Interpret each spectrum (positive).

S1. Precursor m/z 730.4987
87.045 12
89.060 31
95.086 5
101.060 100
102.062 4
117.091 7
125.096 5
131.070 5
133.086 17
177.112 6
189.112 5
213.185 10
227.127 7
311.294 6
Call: Low-mass fragments fit 125.096 C8H13O+, 117.091 C6H13O2+, 101.060 C5H9O2+, 89.060 C4H9O2+, 87.045 C4H7O2+. Tentative formulas, best first: C39H73NO9P+ 0.21. Observed at 313 s.

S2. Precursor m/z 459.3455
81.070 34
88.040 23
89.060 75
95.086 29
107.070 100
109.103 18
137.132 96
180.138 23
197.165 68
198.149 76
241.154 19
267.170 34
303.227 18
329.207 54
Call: Low-mass fragments fit 137.132 C10H17+, 107.070 C4H11O3+, 95.086 C7H11+, 89.060 C4H9O2+, 88.040 C3H6NO2+, 81.070 C6H9+. Observed at 313 s.

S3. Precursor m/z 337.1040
81.070 12 C6H9+
83.086 7 C6H11+
89.060 8
91.055 74 C7H7+
93.070 6 C7H9+
95.086 13 C7H11+
107.086 7 C8H11+
109.101 9 C8H13+
149.023 18 C8H5O3+
207.029 8 C10H7O5+
212.237 7
246.198 23
302.284 7
337.104 100 precursor
Call: Tentative composition C18H18NaO5+. A better scan would help confirm this. Observed at 314 s.

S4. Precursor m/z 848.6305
87.045 5 C4H7O2+
89.060 6 C4H9O2+
97.065 3
99.081 6 C6H11O+
101.096 5 C6H13O+
115.076 16 C6H11O2+
117.091 100 C6H13O2+
118.094 6
133.086 4
175.133 38 C9H19O3+
176.136 4
233.174 15 C12H25O4+
291.217 3
447.346 5 C28H47O4+
Call: Likely CC(O)COC(C)COC(C)COC(C)COC(C)COC(C)COC(C)COC(C)COC(C)COC(C)COC(C)COC(C)COC(C)COC(C)CO (C42H86O15, [M+NH4]+). Observed at 315 s.
Possible structures for C42H86O15 [M+NH4]+ (probability): 78% CC(O)COC(C)COC(C)COC(C)COC(C)COC(C)COC(C)COC(C)COC(C)COC(C)COC(C)COC(C)COC(C)COC(C)CO | 22% other

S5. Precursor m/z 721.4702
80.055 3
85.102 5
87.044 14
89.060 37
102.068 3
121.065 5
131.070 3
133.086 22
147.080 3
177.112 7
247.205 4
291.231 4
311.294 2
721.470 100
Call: Low-mass fragments fit 89.060 C4H9O2+, 87.044 C4H7O2+, 85.102 C6H13+. Observed at 315 s.

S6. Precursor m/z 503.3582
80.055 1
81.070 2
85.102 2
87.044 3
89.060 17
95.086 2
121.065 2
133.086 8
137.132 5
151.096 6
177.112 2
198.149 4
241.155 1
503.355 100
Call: Low-mass fragments fit 137.132 C10H17+, 95.086 C7H11+, 89.060 C4H9O2+, 87.044 C4H7O2+, 85.102 C6H13+, 81.070 C6H9+. Observed at 315 s.

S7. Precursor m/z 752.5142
87.045 38 C4H7O2+
89.060 100 C4H9O2+
121.065 16 C8H9O+
131.070 10 C6H11O3+
133.086 70
147.080 10 C10H11O+
165.091 8 C10H13O2+
175.096 7 C8H15O4+
177.112 20 C8H17O4+
184.073 9
227.127 8 C12H19O4+
233.190 16 C16H25O+
277.216 21 C18H29O2+
311.294 9 C20H39O2+
Call: Tentatively CC(C)(C)CC(C)(C)c1ccc(OCCOCCOCCOCCOCCOCCOCCOCCOCCOCCOCCOCCO)cc1 (C38H70O13, [M+NH4]+). Observed at 315 s.
Possible structures for C38H70O13 [M+NH4]+ (probability): 56% CC(C)(C)CC(C)(C)c1ccc(OCCOCCOCCOCCOCCOCCOCCOCCOCCOCCOCCOCCO)cc1 | 8% CCCCCCCCc1ccc(OCCOCCOCCOCCOCCOCCOCCOCCOCCOCCOCCOCCO)cc1 | 36% other

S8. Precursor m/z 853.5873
85.102 3 C6H13+
87.045 10 C4H7O2+
89.060 23 C4H9O2+
93.070 1 C7H9+
117.091 2 C6H13O2+
121.065 3 C8H9O+
131.070 2 C6H11O3+
133.086 14
135.080 2 C9H11O+
147.080 2 C10H11O+
177.112 5 C8H17O4+
247.205 2 C17H27O+
291.232 2 C19H31O2+
853.585 100 precursor
Call: Likely CC(O)COC(C)COC(C)COC(C)COC(C)COC(C)COC(C)COC(C)COC(C)COC(C)COC(C)COC(C)COC(C)COC(C)CO (C42H86O15, [M+Na]+). Class: Organooxygen compounds. This ion alone may not settle the call. Observed at 316 s.

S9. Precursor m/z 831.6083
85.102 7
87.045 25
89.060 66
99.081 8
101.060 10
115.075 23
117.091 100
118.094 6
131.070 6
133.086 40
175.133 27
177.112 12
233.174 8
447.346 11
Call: Low-mass fragments fit 117.091 C6H13O2+, 115.075 C6H11O2+, 101.060 C5H9O2+, 99.081 C6H11O+, 89.060 C4H9O2+, 87.045 C4H7O2+, 85.102 C6H13+. Observed at 317 s.

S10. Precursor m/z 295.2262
79.055 30 C6H7+
81.070 51 C6H9+
93.070 52 C7H9+
95.086 41 C7H11+
99.081 43 C6H11O+
107.086 40 C8H11+
109.101 26 C8H13+
121.101 36 C9H13+
133.101 25
135.117 41 C10H15+
151.111 58 C10H15O+
161.132 30 C12H17+
179.143 70 C12H19O+
277.216 100 C18H29O2+
Call: A weak lead: FA 18:3;O, C18H30O3, [M+H]+. Observed at 319 s.

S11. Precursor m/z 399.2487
83.086 36 C6H11+
89.060 16 C4H9O2+
97.102 8 C7H13+
98.984 16 H4O4P+
101.096 36 C6H13O+
121.065 17 C8H9O+
125.096 8 C8H13O+
143.010 15 C2H8O5P+
165.091 9 C10H13O2+
175.096 13 C8H15O4+
199.073 100 C6H16O5P+
271.154 24
296.294 15
299.161 38 C12H28O6P+
Call: Likely Tri(butoxyethyl)phosphate, CCCCOCCOP(=O)(OCCOCCCC)OCCOCCCC (C18H39O7P, [M+H]+). Observed at 320 s.
Possible structures for C18H39O7P [M+H]+ (probability): 76% Tri(butoxyethyl)phosphate, CCCCOCCOP(=O)(OCCOCCCC)OCCOCCCC | 24% other

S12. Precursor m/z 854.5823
85.102 18 C6H13+
87.044 33 C4H7O2+
89.060 100 C4H9O2+
121.065 12 C8H9O+
131.070 11 C6H11O3+
133.086 66
147.080 10 C10H11O+
149.096 6 C10H13O+
165.091 6 C10H13O2+
175.097 8 C8H15O4+
177.112 19 C8H17O4+
247.205 22 C17H27O+
291.231 23 C19H31O2+
854.585 6 precursor
Call: [M+NH4]+ of C43H80O15; a weak lead is CCCCCCCCCc1ccc(OCCOCCOCCOCCOCCOCCOCCOCCOCCOCCOCCOCCOCCOCCO)cc1 or something close to it. Observed at 322 s.
Possible structures for C43H80O15 [M+NH4]+ (probability): 33% CCCCCCCCCc1ccc(OCCOCCOCCOCCOCCOCCOCCOCCOCCOCCOCCOCCOCCOCCO)cc1 | 6% CCC(C)CCC(CC)c1ccc(OCCOCCOCCOCCOCCOCCOCCOCCOCCOCCOCCOCCOCCOCCO)cc1 | 4% CCCCCCC(C)(C)c1ccc(OCCOCCOCCOCCOCCOCCOCCOCCOCCOCCOCCOCCOCCOCCO)cc1 | 57% other

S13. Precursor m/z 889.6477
87.044 9 C4H7O2+
89.060 15 C4H9O2+
99.081 7 C6H11O+
115.076 22 C6H11O2+
117.091 100 C6H13O2+
118.094 7
133.086 11
175.133 32 C9H19O3+
233.174 9 C12H25O4+
309.278 10 C20H37O2+
355.079 6
447.346 9 C28H47O4+
467.204 25
468.208 6
Call: Tentative composition C45H93O16+. This ion alone may not settle the call. Observed at 322 s.

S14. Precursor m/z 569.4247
85.102 18 C6H13+
87.045 7 C4H7O2+
89.060 100 C4H9O2+
90.063 5
97.102 3
99.117 3
117.091 6 C6H13O2+
131.070 2
133.086 51
134.089 3
155.179 3
177.112 13 C8H17O4+
227.200 9 C14H27O2+
243.232 2
Call: [M+H]+ of C29H60O10; a weak lead is CCCCCCCCCCCOCCOCCOCCOCCOCCOCCOCCOCCOCCO or something close to it. Class: Organooxygen compounds. Observed at 322 s.
Possible structures for C29H60O10 [M+H]+ (probability): 51% CCCCCCCCCCCOCCOCCOCCOCCOCCOCCOCCOCCOCCO | 49% other

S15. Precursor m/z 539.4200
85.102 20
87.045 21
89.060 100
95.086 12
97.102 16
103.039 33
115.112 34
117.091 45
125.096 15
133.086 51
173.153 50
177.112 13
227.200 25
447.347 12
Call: Low-mass fragments fit 125.096 C8H13O+, 117.091 C6H13O2+, 115.112 C7H15O+, 103.039 C4H7O3+, 97.102 C7H13+, 95.086 C7H11+, 89.060 C4H9O2+, 87.045 C4H7O2+, 85.102 C6H13+. Observed at 324 s.

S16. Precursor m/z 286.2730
76.040 3
76.076 100 C3H10NO+
77.080 4
81.070 7 C6H9+
83.086 3
85.102 6 C6H13+
95.086 11 C7H11+
97.102 4
109.101 6 C8H13+
123.117 3
268.263 24 C17H34NO+
269.247 8 C17H33O2+
269.268 3
286.273 33 precursor
Call: [M+H]+ of C17H35NO2; a weak lead is N-(2-hydroxypropyl)tetradecanamide, CCCCCCCCCCCCCC(=O)NCC(C)O or something close to it. Observed at 324 s.
Possible structures for C17H35NO2 [M+H]+ (probability): 63% N-(2-hydroxypropyl)tetradecanamide, CCCCCCCCCCCCCC(=O)NCC(C)O | 37% other

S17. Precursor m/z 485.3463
85.102 22 C6H13+
87.045 9 C4H7O2+
89.060 100
93.070 8 C7H9+
121.065 58 C8H9O+
133.086 59
147.080 11 C10H11O+
165.091 36 C10H13O2+
177.112 13
209.117 13 C12H17O3+
247.205 21 C17H27O+
291.231 25 C19H31O2+
292.235 6
359.206 16 C18H31O7+
Call: [M+H]+ of C27H48O7; a weak lead is CCCCCCCCCc1ccc(OCCOCCOCCOCCOCCOCCO)cc1 or something close to it. Observed at 326 s.
Possible structures for C27H48O7 [M+H]+ (probability): 12% CCCCCCCCCc1ccc(OCCOCCOCCOCCOCCOCCO)cc1 | 12% CCCCCCC(C)(C)c1ccc(OCCOCCOCCOCCOCCOCCO)cc1 | 76% other

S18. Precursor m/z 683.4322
80.055 2
85.102 2 C6H13+
87.044 6 C4H7O2+
89.060 18 C4H9O2+
95.086 2 C7H11+
101.060 4 C5H9O2+
102.068 3
117.091 2 C6H13O2+
125.096 2 C8H13O+
133.086 10
177.112 4 C8H17O4+
597.324 2 C29H50NaO11+
605.422 9
683.433 100 precursor
Call: [M+Na]+ of C35H64O11; a weak lead is CCCCCCCCCc1ccc(OCCOCCOCCOCCOCCOCCOCCOCCOCCOCCO)cc1 or something close to it. This ion alone may not settle the call. Observed at 327 s.

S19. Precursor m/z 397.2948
85.102 30 C6H13+
89.060 67
93.070 13 C7H9+
121.065 100 C8H9O+
122.068 10
133.086 31
147.080 8 C10H11O+
165.091 50 C10H13O2+
166.094 7
177.112 7
209.117 13 C12H17O3+
247.205 6 C17H27O+
271.153 57 C14H23O5+
272.157 11
Call: [M+H]+ of C23H40O5; a weak lead is nonoxynol 4, CCCCCCCCCc1ccc(OCCOCCOCCOCCO)cc1 or something close to it. Observed at 327 s.
Possible structures for C23H40O5 [M+H]+ (probability): 25% CCCCCCC(C)(C)c1ccc(OCCOCCOCCOCCO)cc1 | 19% nonoxynol 4, CCCCCCCCCc1ccc(OCCOCCOCCOCCO)cc1 | 56% other

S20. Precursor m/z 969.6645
81.070 1 C6H9+
85.103 1
87.045 2 C4H7O2+
89.060 7 C4H9O2+
95.086 1 C7H11+
97.102 1
117.091 1 C6H13O2+
125.098 1
131.070 1 C6H11O3+
133.086 3
135.081 1 C9H11O+
177.112 1 C8H17O4+
309.284 1
969.668 100 precursor
Call: Ion C48H98NaO17+, likely [M+Na]+ of C48H98O17; structure open. Observed at 327 s.
Possible structures for C48H98O17 [M+Na]+ (probability): 47% CCCCCCCCCCCCCCCCOCCOCCOCCOCCOCCOCCOCCOCCOCCOCCOCCOCCOCCOCCOCCOCCO | 53% other

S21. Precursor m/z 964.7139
87.045 11 C4H7O2+
89.060 21 C4H9O2+
97.065 3
99.081 7 C6H11O+
101.096 5 C6H13O+
115.076 18 C6H11O2+
117.091 100 C6H13O2+
118.094 6
133.086 13
175.133 38 C9H19O3+
176.136 4
177.112 4 C8H17O4+
233.174 12 C12H25O4+
447.346 7 C28H47O4+
Call: Likely CC(O)COC(C)COC(C)COC(C)COC(C)COC(C)COC(C)COC(C)COC(C)COC(C)COC(C)COC(C)COC(C)COC(C)COC(C)COC(C)CO (C48H98O17, [M+NH4]+). Observed at 327 s.
Possible structures for C48H98O17 [M+NH4]+ (probability): 73% CC(O)COC(C)COC(C)COC(C)COC(C)COC(C)COC(C)COC(C)COC(C)COC(C)COC(C)COC(C)COC(C)COC(C)COC(C)COC(C)CO | 27% other

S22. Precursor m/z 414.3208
85.102 21 C6H13+
89.060 50
93.070 7 C7H9+
121.065 66 C8H9O+
122.068 7
133.086 26
147.080 5 C10H11O+
165.091 44 C10H13O2+
166.094 6
177.112 7
209.117 11 C12H17O3+
271.154 100 C14H23O5+
272.157 19
397.295 9 C23H41O5+
Call: Ion C23H44NO5+, likely [M+NH4]+ of C23H40O5; structure open. Observed at 328 s.
Possible structures for C23H40O5 [M+NH4]+ (probability): 30% CCCCCCC(C)(C)c1ccc(OCCOCCOCCOCCO)cc1 | 70% other

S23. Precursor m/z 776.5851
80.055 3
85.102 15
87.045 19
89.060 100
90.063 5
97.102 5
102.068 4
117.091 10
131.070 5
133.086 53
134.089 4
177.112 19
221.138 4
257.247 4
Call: Low-mass fragments fit 117.091 C6H13O2+, 89.060 C4H9O2+, 87.045 C4H7O2+, 85.102 C6H13+. Observed at 329 s.

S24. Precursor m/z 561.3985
85.102 3 C6H13+
87.045 3 C4H7O2+
89.060 12 C4H9O2+
95.086 2 C7H11+
121.065 4 C8H9O+
133.086 9
165.091 3 C10H13O2+
177.112 2 C8H17O4+
227.128 1 C12H19O4+
261.221 2 C18H29O+
305.247 2
399.275 1
413.290 2 C21H42NaO6+
561.397 100 precursor
Call: [M+Na]+ of C28H58O9; a weak lead is Octaethylene glycol monododecyl ether, CCCCCCCCCCCCOCCOCCOCCOCCOCCOCCOCCOCCO or something close to it. This ion alone may not settle the call. Observed at 332 s.

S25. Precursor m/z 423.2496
85.102 4 C6H13+
89.060 23 C4H9O2+
133.086 13
134.984 3
152.995 20 C3H6O5P+
162.979 20 C4H4O5P+
180.989 100 C4H6O6P+
181.993 5
199.000 5 C4H8O7P+
237.052 14 C8H14O6P+
239.148 6
293.114 4
311.125 4 C12H24O7P+
407.336 6
Call: Tentatively dibutyl 2-dibutoxyphosphorylbutanedioate, CCCCOC(=O)CC(C(=O)OCCCC)P(=O)(OCCCC)OCCCC (C20H39O7P, [M+H]+). Observed at 333 s.
Possible structures for C20H39O7P [M+H]+ (probability): 54% dibutyl 2-dibutoxyphosphorylbutanedioate, CCCCOC(=O)CC(C(=O)OCCCC)P(=O)(OCCCC)OCCCC | 46% other

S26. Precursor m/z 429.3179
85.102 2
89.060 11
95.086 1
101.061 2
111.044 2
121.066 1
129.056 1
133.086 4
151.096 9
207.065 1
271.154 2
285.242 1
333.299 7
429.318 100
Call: Low-mass fragments fit 111.044 C6H7O2+, 95.086 C7H11+, 89.060 C4H9O2+, 85.102 C6H13+. Observed at 334 s.

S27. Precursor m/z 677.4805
81.070 2 C6H9+
85.102 2 C6H13+
87.045 25 C4H7O2+
88.048 2
89.060 10 C4H9O2+
95.086 2 C7H11+
107.086 2 C8H11+
131.070 2 C6H11O3+
133.086 6
177.112 2 C8H17O4+
184.073 2
247.205 2 C17H27O+
291.231 2
677.480 100 precursor
Call: Tentative composition C34H70NaO11+. This ion alone may not settle the call. Observed at 337 s.

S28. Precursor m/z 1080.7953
87.045 7 C4H7O2+
89.060 3
97.065 3
99.081 8 C6H11O+
101.096 5 C6H13O+
115.076 19 C6H11O2+
117.091 100 C6H13O2+
118.094 6
157.122 3
175.133 37 C9H19O3+
176.136 4
233.174 13 C12H25O4+
291.216 3
447.346 7 C28H47O4+
Call: Tentatively CC(O)COC(C)COC(C)COC(C)COC(C)COC(C)COC(C)COC(C)COC(C)COC(C)COC(C)COC(C)COC(C)COC(C)COC(C)COC(C)COC(C)COC(C)CO (C54H110O19, [M+NH4]+). Class: Organooxygen compounds. Observed at 337 s.
Possible structures for C54H110O19 [M+NH4]+ (probability): 63% CC(O)COC(C)COC(C)COC(C)COC(C)COC(C)COC(C)COC(C)COC(C)COC(C)COC(C)COC(C)COC(C)COC(C)COC(C)COC(C)COC(C)COC(C)CO | 37% other

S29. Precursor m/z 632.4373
85.102 7 C6H13+
87.045 100 C4H7O2+
88.048 5
89.060 27 C4H9O2+
95.086 5 C7H11+
121.065 6 C8H9O+
131.070 8 C6H11O3+
133.086 16
175.096 4 C8H15O4+
177.112 6 C8H17O4+
205.086 5 C12H13O3+
247.206 5 C17H27O+
291.231 6 C19H31O2+
632.437 12 precursor
Call: Tentatively CCCCCCCCCc1ccc(OCCOCCOCCOCCOCCOCCOCCOCCOC(C)=O)cc1 (C33H58O10, [M+NH4]+). Observed at 338 s.
Possible structures for C33H58O10 [M+NH4]+ (probability): 62% CCCCCCCCCc1ccc(OCCOCCOCCOCCOCCOCCOCCOCCOC(C)=O)cc1 | 5% CCCCCCCCCc1ccc(OCCOCCOCCOCCOCCOCCOCCOCCOCC=O)cc1 | 33% other

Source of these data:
Source given for the study: environmental samples
Acquired on: Q Exactive
Study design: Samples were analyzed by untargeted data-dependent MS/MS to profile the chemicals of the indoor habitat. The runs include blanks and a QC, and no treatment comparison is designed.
Setting: roommates apartment
Extract: 50% ethanol swab
Material: surface swab
Project: MS Human Habitat Group 4
